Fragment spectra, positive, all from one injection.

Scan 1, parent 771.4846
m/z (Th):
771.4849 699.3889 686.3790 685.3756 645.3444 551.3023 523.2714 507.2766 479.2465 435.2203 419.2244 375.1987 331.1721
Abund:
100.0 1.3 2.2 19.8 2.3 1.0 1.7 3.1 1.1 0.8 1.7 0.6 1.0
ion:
[C39H72NaO13+ precursor] [C34H60NaO13+] - [C33H58NaO13+] [C30H54NaO13+] [C24H48NaO12+] - - - - [C18H36NaO9+] - [C14H28NaO7+]
Interpretation: Tentatively CCCCCCCCCc1ccc(OCCOCCOCCOCCOCCOCCOCCOCCOCCOCCOCCOCCO)cc1 or a related isomer (C39H72O13, [M+Na]+). Another ion of the same compound would help confirm this. Confidence 0.52. Eluted at 9.2 min.

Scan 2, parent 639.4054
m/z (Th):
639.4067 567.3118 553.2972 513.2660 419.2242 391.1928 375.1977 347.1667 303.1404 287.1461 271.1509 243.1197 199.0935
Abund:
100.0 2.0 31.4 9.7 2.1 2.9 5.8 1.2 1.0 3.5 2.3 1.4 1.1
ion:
[C33H60NaO10+ precursor] [C28H48NaO10+] [C27H46NaO10+] [C24H42NaO10+] [C18H36NaO9+] [C16H32NaO9+] [C16H32NaO8+] - - [C12H24NaO6+] [C12H24NaO5+] [C10H20NaO5+] -
Interpretation: Best ion formula, uncertain: C33H60NaO10+. Confidence 0.67. Eluted at 9.2 min.

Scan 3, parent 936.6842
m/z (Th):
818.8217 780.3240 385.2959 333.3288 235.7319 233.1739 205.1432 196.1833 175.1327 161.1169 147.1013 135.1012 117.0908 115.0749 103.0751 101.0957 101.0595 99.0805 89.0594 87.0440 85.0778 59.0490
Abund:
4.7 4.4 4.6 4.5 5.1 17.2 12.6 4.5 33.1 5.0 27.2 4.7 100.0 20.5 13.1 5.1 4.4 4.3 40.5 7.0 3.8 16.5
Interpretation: Fragments with one fitting formula: 147.1013 C7H15O3+, 117.0908 C6H13O2+, 103.0751 C5H11O2+, 89.0594 C4H9O2+, 87.0440 C4H7O2+, 59.0490 C3H7O+. Often a marker: 89.0594 (polyethylene glycol unit); isomers are possible. Formula: undetermined. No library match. Eluted at 9.0 min.

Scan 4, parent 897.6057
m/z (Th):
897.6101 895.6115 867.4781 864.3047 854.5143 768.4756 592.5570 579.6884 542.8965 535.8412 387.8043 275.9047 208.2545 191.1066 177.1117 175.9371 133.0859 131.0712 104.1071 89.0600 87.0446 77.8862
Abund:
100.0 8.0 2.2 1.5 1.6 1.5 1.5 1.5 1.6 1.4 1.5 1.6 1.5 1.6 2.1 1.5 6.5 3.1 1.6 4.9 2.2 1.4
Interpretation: Fragments with one fitting formula: 104.1071 C5H14NO+, 89.0600 C4H9O2+, 87.0446 C4H7O2+. Often a marker: 104.1071 (choline), 89.0600 (polyethylene glycol unit); isomers are possible. Formula: undetermined. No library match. Eluted at 9.1 min.

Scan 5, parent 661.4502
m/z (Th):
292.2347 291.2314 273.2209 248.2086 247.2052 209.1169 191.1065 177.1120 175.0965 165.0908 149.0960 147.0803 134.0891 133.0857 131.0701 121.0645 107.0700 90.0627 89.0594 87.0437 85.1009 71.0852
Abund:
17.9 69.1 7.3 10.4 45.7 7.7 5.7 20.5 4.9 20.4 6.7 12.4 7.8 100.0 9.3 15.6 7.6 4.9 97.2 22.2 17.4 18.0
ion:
- [C19H31O2+] [C19H29O+] - [C17H27O+] [C12H17O3+] [C12H15O2+] [C8H17O4+] [C8H15O4+] [C10H13O2+] [C10H13O+] [C10H11O+] - - [C6H11O3+] [C8H9O+] [C4H11O3+] - [C4H9O2+] [C4H7O2+] [C6H13+] [C5H11+]
Interpretation: Tentatively CCCCCCCCCc1ccc(OCCOCCOCCOCCOCCOCCOCCOCCOCCOCCO)cc1 or a related isomer (C35H64O11, [M+H]+). Confidence 0.50. Eluted at 9.2 min.
Candidates for C35H64O11 [M+H]+, with the chance of each: CCCCCCCCCc1ccc(OCCOCCOCCOCCOCCOCCOCCOCCOCCOCCO)cc1: 0.24; CCCCCCCCCc1ccccc1OCCOCCOCCOCCOCCOCCOCCOCCOCCOCCO: 0.06; CCCCCCC(C)(C)c1ccc(OCCOCCOCCOCCOCCOCCOCCOCCOCCOCCO)cc1: 0.04; other: 0.66

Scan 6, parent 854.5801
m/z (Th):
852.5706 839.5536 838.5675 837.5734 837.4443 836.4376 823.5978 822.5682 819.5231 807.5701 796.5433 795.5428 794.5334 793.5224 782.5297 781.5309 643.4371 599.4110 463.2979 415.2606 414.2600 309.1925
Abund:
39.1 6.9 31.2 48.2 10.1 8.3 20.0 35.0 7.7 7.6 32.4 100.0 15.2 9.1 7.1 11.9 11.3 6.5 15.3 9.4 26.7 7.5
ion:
- - - - - - - - - - - [C41H79O14+] - - - [C40H77O14+] - - [C34H39O+] - [C22H38O7+•] -
Interpretation: Tentatively CCCCCCCCCc1ccc(OCCOCCOCCOCCOCCOCCOCCOCCOCCOCCOCCOCCOCCOCCO)cc1 or a related isomer (C43H80O15, [M+NH4]+). This scan alone may not settle the call. Confidence 0.52. Eluted at 9.0 min.
Candidates for C43H80O15 [M+NH4]+, with the chance of each: CCCCCCCCCc1ccc(OCCOCCOCCOCCOCCOCCOCCOCCOCCOCCOCCOCCOCCOCCO)cc1: 0.27; CCC(C)CCC(CC)c1ccc(OCCOCCOCCOCCOCCOCCOCCOCCOCCOCCOCCOCCOCCOCCO)cc1: 0.05; CCCCCCC(C)(C)c1ccc(OCCOCCOCCOCCOCCOCCOCCOCCOCCOCCOCCOCCOCCOCCO)cc1: 0.03; other: 0.65

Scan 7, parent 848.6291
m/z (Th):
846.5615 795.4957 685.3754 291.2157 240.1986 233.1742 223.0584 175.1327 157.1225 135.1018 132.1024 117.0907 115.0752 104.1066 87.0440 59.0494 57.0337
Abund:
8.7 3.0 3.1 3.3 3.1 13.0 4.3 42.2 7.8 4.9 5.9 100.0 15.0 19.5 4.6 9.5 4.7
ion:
- - - - - [C12H25O4+] - [C9H19O3+] [C9H17O2+] [C6H15O3+] - [C6H13O2+] [C6H11O2+] - [C4H7O2+] [C3H7O+] [C3H5O+]
Interpretation: Likely CC(O)COC(C)COC(C)COC(C)COC(C)COC(C)COC(C)COC(C)COC(C)COC(C)COC(C)COC(C)COC(C)COC(C)CO (C42H86O15, [M+NH4]+). Confidence 0.74. Eluted at 9.0 min.
Candidates for C42H86O15 [M+NH4]+, with the chance of each: CC(O)COC(C)COC(C)COC(C)COC(C)COC(C)COC(C)COC(C)COC(C)COC(C)COC(C)COC(C)COC(C)COC(C)CO: 0.74; other: 0.26

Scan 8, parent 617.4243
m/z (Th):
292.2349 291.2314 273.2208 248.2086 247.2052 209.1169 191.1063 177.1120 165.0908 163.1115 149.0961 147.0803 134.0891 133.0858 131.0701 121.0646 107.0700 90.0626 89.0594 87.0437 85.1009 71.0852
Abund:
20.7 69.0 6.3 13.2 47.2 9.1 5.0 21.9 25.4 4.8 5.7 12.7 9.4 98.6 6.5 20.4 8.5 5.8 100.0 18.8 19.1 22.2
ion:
- [C19H31O2+] [C19H29O+] - [C17H27O+] [C12H17O3+] [C12H15O2+] [C8H17O4+] [C10H13O2+] [C11H15O+] [C10H13O+] [C10H11O+] - - [C6H11O3+] [C8H9O+] [C4H11O3+] - [C4H9O2+] [C4H7O2+] [C6H13+] [C5H11+]
Interpretation: [M+H]+ of C33H60O10; probably Nonoxynol-9, CCCCCCCCCc1ccc(OCCOCCOCCOCCOCCOCCOCCOCCOCCO)cc1 or a near isomer. Confidence 0.90. Eluted at 9.2 min.
Candidates for C33H60O10 [M+H]+, with the chance of each: Nonoxynol-9, CCCCCCCCCc1ccc(OCCOCCOCCOCCOCCOCCOCCOCCOCCO)cc1: 0.38; CCC(C)CC(C)(CC)c1ccc(OCCOCCOCCOCCOCCOCCOCCOCCOCCO)cc1: 0.13; CCC(C)CCC(CC)c1ccc(OCCOCCOCCOCCOCCOCCOCCOCCOCCO)cc1: 0.09; CCCCCCC(C)(C)c1ccc(OCCOCCOCCOCCOCCOCCOCCOCCOCCO)cc1: 0.06; other: 0.34

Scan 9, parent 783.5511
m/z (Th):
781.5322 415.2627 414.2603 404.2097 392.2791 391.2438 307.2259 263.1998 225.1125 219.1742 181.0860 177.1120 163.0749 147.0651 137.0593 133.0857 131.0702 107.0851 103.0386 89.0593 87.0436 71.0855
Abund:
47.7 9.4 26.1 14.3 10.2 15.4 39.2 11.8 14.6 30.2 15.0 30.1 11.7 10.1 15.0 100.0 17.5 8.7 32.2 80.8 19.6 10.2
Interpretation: Fragments with one fitting formula: 131.0702 C6H11O3+, 107.0851 C8H11+, 103.0386 C4H7O3+, 89.0593 C4H9O2+, 87.0436 C4H7O2+, 71.0855 C5H11+. Often a marker: 89.0593 (polyethylene glycol unit); isomers are possible. Formula: undetermined. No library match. Eluted at 9.0 min.

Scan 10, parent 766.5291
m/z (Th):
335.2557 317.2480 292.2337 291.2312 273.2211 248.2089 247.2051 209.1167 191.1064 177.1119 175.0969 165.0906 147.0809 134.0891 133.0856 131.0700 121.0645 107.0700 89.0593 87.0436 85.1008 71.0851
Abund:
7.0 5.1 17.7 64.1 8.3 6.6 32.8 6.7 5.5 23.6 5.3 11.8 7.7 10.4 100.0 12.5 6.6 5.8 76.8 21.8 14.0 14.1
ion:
[C21H35O3+] [C21H33O2+] - [C19H31O2+] [C19H29O+] - [C17H27O+] [C12H17O3+] [C12H15O2+] [C8H17O4+] [C8H15O4+] [C10H13O2+] [C10H11O+] - - [C6H11O3+] [C8H9O+] [C4H11O3+] [C4H9O2+] [C4H7O2+] [C6H13+] [C5H11+]
Interpretation: Tentatively CCCCCCCCCc1ccc(OCCOCCOCCOCCOCCOCCOCCOCCOCCOCCOCCOCCO)cc1 or a related isomer (C39H72O13, [M+NH4]+). Confidence 0.52. Eluted at 9.2 min.
Candidates for C39H72O13 [M+NH4]+, with the chance of each: CCCCCCCCCc1ccc(OCCOCCOCCOCCOCCOCCOCCOCCOCCOCCOCCOCCO)cc1: 0.33; CCCCCCC(C)(C)c1ccc(OCCOCCOCCOCCOCCOCCOCCOCCOCCOCCOCCOCCO)cc1: 0.04; other: 0.63

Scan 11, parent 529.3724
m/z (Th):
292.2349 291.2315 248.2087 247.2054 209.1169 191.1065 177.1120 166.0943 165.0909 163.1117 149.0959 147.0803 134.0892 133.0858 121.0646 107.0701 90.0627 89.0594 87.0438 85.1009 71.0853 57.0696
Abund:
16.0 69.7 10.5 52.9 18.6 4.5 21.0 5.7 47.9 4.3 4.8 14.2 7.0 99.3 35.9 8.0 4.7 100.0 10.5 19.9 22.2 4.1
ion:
- [C19H31O2+] - [C17H27O+] [C12H17O3+] [C12H15O2+] - - [C10H13O2+] [C11H15O+] [C10H13O+] [C10H11O+] - - [C8H9O+] [C4H11O3+] - - [C4H7O2+] [C6H13+] [C5H11+] [C4H9+]
Interpretation: Ion C29H53O8+, likely [M+H]+ of C29H52O8; structure open. Confidence 0.97. Eluted at 9.3 min.
Candidates for C29H52O8 [M+H]+, with the chance of each: CCCCCCCCCc1ccc(OCCOCCOCCOCCOCCOCCOCCO)cc1: 0.22; CCCCCCC(C)(C)c1ccc(OCCOCCOCCOCCOCCOCCOCCO)cc1: 0.15; other: 0.63

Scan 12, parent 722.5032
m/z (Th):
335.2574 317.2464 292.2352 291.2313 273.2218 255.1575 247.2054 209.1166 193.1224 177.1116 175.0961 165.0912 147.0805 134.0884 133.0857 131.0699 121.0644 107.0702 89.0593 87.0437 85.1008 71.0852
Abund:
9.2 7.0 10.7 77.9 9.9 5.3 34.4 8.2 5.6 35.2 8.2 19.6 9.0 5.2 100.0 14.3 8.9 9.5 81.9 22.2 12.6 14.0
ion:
[C21H35O3+] [C21H33O2+] - [C19H31O2+] [C19H29O+] [C14H23O4+] [C17H27O+] [C12H17O3+] [C12H17O2+] [C8H17O4+] [C8H15O4+] [C10H13O2+] [C10H11O+] - - [C6H11O3+] [C8H9O+] [C4H11O3+] [C4H9O2+] [C4H7O2+] [C6H13+] [C5H11+]
Interpretation: Tentatively CCCCCCCCCc1ccc(OCCOCCOCCOCCOCCOCCOCCOCCOCCOCCOCCO)cc1 or a related isomer (C37H68O12, [M+NH4]+). Confidence 0.52. Eluted at 9.2 min.
Candidates for C37H68O12 [M+NH4]+, with the chance of each: CCCCCCCCCc1ccc(OCCOCCOCCOCCOCCOCCOCCOCCOCCOCCOCCO)cc1: 0.37; CCCCCCC(C)(C)c1ccc(OCCOCCOCCOCCOCCOCCOCCOCCOCCOCCOCCO)cc1: 0.11; CCC(C)CCC(CC)c1ccc(OCCOCCOCCOCCOCCOCCOCCOCCOCCOCCOCCO)cc1: 0.06; other: 0.46

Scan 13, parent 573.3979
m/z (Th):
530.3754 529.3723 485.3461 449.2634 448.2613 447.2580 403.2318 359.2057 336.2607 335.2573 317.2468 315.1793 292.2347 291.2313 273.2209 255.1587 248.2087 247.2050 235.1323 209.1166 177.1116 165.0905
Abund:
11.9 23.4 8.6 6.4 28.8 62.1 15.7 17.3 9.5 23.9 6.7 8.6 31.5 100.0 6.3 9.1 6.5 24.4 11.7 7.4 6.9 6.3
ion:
- [C29H53O8+] [C27H49O7+] - - [C22H39O9+] [C20H35O8+] [C18H31O7+] - [C21H35O3+] - [C16H27O6+] - [C19H31O2+] [C19H29O+] [C14H23O4+] - [C17H27O+] [C14H19O3+] [C12H17O3+] - [C10H13O2+]
Interpretation: Best ion formula, uncertain: C31H57O9+. Confidence 0.58. Eluted at 9.2 min.
Candidates for C31H56O9 [M+H]+, with the chance of each: CCCCCCCCCc1ccc(OCCOCCOCCOCCOCCOCCOCCOCCO)cc1: 0.19; CCCCCCC(C)(C)c1ccc(OCCOCCOCCOCCOCCOCCOCCOCCO)cc1: 0.15; CCCCCC(C)(CC)c1ccc(OCCOCCOCCOCCOCCOCCOCCOCCO)cc1: 0.06; CCCCC(CCCC)c1ccc(OCCOCCOCCOCCOCCOCCOCCOCCO)cc1: 0.05; other: 0.55

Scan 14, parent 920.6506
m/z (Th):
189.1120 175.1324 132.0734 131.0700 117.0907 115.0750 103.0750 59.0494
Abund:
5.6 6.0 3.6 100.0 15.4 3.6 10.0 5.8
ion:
[C9H17O4+] [C9H19O3+] - [C6H11O3+] [C6H13O2+] - [C5H11O2+] [C3H7O+]
Interpretation: Best ion formula, uncertain: C45H94NO17+. Confidence 0.66. Eluted at 9.1 min.
Candidates for C45H90O17 [M+NH4]+, with the chance of each: CC(O)COC(C)COC(C)COC(C)COC(C)COC(C)COC(C)COC(C)COC(C)COC(C)COC(C)COC(C)COC(C)COC(C)COC(C)C(=O)O (in silico): 0.12; CC(O)COC(C)COC(C)COC(C)COC(C)COC(C)COC(C)COC(C)COC(C)COC(C)COC(C)COC(C)COC(C)COC(C)COCCC(=O)O: 0.05; other: 0.83

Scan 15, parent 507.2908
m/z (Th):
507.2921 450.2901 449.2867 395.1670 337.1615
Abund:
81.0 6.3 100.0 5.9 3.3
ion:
[C26H44NaO8+ precursor] - - [C18H28NaO8+] -
Interpretation: Tentatively CC(C)(C)CC(C)(C)c1ccc(OCCOCCOCCOCCOCCOCC(=O)O)cc1 (C26H44O8, [M+Na]+). Confidence 0.50. Eluted at 9.1 min.
Candidates for C26H44O8 [M+Na]+, with the chance of each: CC(C)(C)CC(C)(C)c1ccc(OCCOCCOCCOCCOCCOCC(=O)O)cc1: 0.50; CCCCCC(C)(C)c1ccc(OCCOCCOCCOCCOCCOCC(=O)O)cc1: 0.08; other: 0.42

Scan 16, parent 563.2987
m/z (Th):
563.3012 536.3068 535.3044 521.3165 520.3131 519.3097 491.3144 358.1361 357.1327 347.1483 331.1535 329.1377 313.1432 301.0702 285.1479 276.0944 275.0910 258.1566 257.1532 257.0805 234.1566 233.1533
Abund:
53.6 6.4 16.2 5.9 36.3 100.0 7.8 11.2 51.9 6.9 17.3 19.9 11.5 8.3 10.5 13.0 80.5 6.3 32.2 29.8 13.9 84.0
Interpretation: Precursor loses CO to 535.3044, CO2 to 519.3097. Formula candidates: C26H47N2O9S+, score 0.08. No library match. Eluted at 9.1 min.

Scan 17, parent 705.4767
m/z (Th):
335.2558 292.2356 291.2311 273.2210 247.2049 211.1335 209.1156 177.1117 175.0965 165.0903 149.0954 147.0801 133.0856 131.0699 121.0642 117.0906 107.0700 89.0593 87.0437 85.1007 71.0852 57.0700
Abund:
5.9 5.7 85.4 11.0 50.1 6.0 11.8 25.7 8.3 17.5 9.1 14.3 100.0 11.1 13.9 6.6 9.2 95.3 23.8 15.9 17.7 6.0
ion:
[C21H35O3+] - [C19H31O2+] [C19H29O+] [C17H27O+] [C12H19O3+] - [C8H17O4+] [C8H15O4+] [C10H13O2+] [C10H13O+] [C10H11O+] - [C6H11O3+] [C8H9O+] [C6H13O2+] [C4H11O3+] [C4H9O2+] [C4H7O2+] [C6H13+] [C5H11+] [C4H9+]
Interpretation: Tentatively CCCCCCCCCc1ccc(OCCOCCOCCOCCOCCOCCOCCOCCOCCOCCOCCO)cc1 or a related isomer (C37H68O12, [M+H]+). Class: Phenol ethers. Confidence 0.52. Eluted at 9.2 min.
Candidates for C37H68O12 [M+H]+, with the chance of each: CCCCCCCCCc1ccc(OCCOCCOCCOCCOCCOCCOCCOCCOCCOCCOCCO)cc1: 0.38; CCCCCCC(C)(C)c1ccc(OCCOCCOCCOCCOCCOCCOCCOCCOCCOCCOCCO)cc1: 0.04; CCC(C)CCC(CC)c1ccc(OCCOCCOCCOCCOCCOCCOCCOCCOCCOCCOCCO)cc1: 0.03; other: 0.55

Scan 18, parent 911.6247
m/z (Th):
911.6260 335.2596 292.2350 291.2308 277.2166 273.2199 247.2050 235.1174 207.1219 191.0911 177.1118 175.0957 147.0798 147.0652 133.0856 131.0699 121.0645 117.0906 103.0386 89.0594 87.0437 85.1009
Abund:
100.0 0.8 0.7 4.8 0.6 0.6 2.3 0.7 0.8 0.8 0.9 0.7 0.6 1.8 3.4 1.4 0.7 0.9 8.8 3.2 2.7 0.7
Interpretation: Fragments with one fitting formula: 103.0386 C4H7O3+, 89.0594 C4H9O2+, 87.0437 C4H7O2+, 85.1009 C6H13+. Often a marker: 89.0594 (polyethylene glycol unit); isomers are possible. Formula: undetermined. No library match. Eluted at 9.2 min.

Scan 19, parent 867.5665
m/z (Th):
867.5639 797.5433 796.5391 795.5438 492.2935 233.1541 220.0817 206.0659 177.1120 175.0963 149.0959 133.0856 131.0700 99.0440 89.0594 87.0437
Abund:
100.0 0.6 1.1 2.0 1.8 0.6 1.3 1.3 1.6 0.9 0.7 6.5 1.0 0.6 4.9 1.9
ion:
[C44H83O16+ precursor] - - [C41H79O14+] - [C15H21O2+] - - [C8H17O4+] [C8H15O4+] [C10H13O+] - [C6H11O3+] [C5H7O2+] [C4H9O2+] [C4H7O2+]
Interpretation: Best ion formula, uncertain: C44H83O16+. Another ion of the same compound would help confirm this. Confidence 0.63. Eluted at 9.0 min.

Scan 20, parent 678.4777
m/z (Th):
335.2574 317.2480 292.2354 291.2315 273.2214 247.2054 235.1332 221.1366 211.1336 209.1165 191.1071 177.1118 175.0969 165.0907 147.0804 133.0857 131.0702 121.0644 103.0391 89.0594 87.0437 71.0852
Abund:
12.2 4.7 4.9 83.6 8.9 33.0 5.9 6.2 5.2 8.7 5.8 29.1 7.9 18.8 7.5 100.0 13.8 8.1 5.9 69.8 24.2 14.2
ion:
[C21H35O3+] [C21H33O2+] - [C19H31O2+] [C19H29O+] [C17H27O+] [C14H19O3+] - - [C12H17O3+] [C12H15O2+] [C8H17O4+] [C8H15O4+] [C10H13O2+] [C10H11O+] - [C6H11O3+] [C8H9O+] [C4H7O3+] [C4H9O2+] [C4H7O2+] [C5H11+]
Interpretation: Tentatively CCCCCCCCCc1ccc(OCCOCCOCCOCCOCCOCCOCCOCCOCCOCCO)cc1 or a related isomer (C35H64O11, [M+NH4]+). Confidence 0.52. Eluted at 9.2 min.
Candidates for C35H64O11 [M+NH4]+, with the chance of each: CCCCCCCCCc1ccc(OCCOCCOCCOCCOCCOCCOCCOCCOCCOCCO)cc1: 0.17; CCCCCCC(C)(C)c1ccc(OCCOCCOCCOCCOCCOCCOCCOCCOCCOCCO)cc1: 0.14; CC(C)CC(C)CC(C)c1ccc(OCCOCCOCCOCCOCCOCCOCCOCCOCCOCCO)cc1: 0.06; other: 0.63

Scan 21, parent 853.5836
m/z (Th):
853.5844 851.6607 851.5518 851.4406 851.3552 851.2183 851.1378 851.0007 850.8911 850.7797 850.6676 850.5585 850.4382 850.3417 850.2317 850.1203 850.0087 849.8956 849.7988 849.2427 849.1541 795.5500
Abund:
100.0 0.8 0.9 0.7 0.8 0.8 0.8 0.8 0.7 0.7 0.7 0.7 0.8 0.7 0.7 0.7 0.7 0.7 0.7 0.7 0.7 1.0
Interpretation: Composition C42H86NaO15+; not identified further. Another ion of the same compound would help confirm this. Eluted at 9.1 min.

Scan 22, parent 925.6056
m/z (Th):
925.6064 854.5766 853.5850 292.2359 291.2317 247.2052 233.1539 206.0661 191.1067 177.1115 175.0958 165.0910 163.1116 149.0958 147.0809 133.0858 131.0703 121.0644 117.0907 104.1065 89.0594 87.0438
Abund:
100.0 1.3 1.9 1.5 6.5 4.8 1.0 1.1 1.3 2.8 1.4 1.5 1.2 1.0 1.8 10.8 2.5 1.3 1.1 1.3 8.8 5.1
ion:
[C47H89O17+ precursor] [C47H82O13+•] [C44H85O15+] - [C19H31O2+] [C17H27O+] [C15H21O2+] - [C12H15O2+] [C8H17O4+] [C8H15O4+] [C10H13O2+] [C11H15O+] [C10H13O+] [C10H11O+] - [C6H11O3+] [C8H9O+] [C6H13O2+] - [C4H9O2+] [C4H7O2+]
Interpretation: Tentatively CCCCCCCCCc1ccc(OCCOCCOCCOCCOCCOCCOCCOCCOCCOCCOCCOCCOCCOCCOCCOCCO)cc1 (C47H88O17, [M+H]+). Confidence 0.55. Eluted at 9.1 min.
Candidates for C47H88O17 [M+H]+, with the chance of each: CCCCCCCCCc1ccc(OCCOCCOCCOCCOCCOCCOCCOCCOCCOCCOCCOCCOCCOCCOCCOCCO)cc1: 0.55; other: 0.45

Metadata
Species: Ostreopsis
Mass spectrometer: LTQ Orbitrap Elite
Study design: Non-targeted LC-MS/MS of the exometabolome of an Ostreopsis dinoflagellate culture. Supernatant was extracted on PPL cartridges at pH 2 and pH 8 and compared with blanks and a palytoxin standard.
Sample: material: culture supernatant; method: HCD 25 fragmentation; extract: PPL solid phase extraction at pH 8
Data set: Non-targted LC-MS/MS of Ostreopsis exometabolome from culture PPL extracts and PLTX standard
